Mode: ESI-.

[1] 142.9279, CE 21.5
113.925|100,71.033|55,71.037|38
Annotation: Reads as inorganic or metal-containing ion. This scan alone may not settle the call. (p = 0.78) The spectrum may be mixed. RT 2136 s.

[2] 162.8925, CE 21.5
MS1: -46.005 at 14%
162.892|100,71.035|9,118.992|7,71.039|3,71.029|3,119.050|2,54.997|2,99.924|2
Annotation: Reads as inorganic or metal-containing ion. This scan alone may not settle the call. (p = 0.78). RT 2137 s.

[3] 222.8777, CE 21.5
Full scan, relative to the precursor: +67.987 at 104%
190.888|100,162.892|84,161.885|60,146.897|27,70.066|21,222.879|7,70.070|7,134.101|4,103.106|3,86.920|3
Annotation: Reads as inorganic or metal-containing ion. (p = 0.80). RT 2137 s.

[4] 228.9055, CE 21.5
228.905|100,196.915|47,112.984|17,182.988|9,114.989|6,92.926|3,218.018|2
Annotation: Reads as inorganic or metal-containing ion. (p = 0.80). RT 2137 s.

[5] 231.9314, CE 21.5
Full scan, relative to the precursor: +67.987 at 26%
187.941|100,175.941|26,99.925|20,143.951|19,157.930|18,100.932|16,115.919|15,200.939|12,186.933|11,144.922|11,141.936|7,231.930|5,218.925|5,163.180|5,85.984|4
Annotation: Reads as inorganic or metal-containing ion. (p = 0.80). RT 2136 s.

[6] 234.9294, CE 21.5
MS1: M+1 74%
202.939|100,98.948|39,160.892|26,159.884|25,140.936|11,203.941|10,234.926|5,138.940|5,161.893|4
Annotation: Reads as inorganic or metal-containing ion. (p = 0.80). RT 2137 s.

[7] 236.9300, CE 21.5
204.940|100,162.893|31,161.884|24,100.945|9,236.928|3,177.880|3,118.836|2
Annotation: Reads as inorganic or metal-containing ion. (p = 0.80). RT 2138 s.

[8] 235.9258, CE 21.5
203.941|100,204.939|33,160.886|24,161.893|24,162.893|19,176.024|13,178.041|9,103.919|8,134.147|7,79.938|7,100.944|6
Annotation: Reads as inorganic or metal-containing ion. (p = 0.80) The spectrum may be mixed. RT 2137 s.

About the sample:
Organism: Solanum lycopersicum
Mass spectrometer: Thermo Q Exactive Plus Orbitrap
Sample metadata: method: C30 reversed phase, negative mode; strain: Moneymaker; extract: isopropanol/chloroform/methanol lipid extraction; treatment: control (no waterlogging); material: roots; chromatography: Reversed phase; Thermo Accucore C30 (150 x 2.1mm,2.6um)
Title: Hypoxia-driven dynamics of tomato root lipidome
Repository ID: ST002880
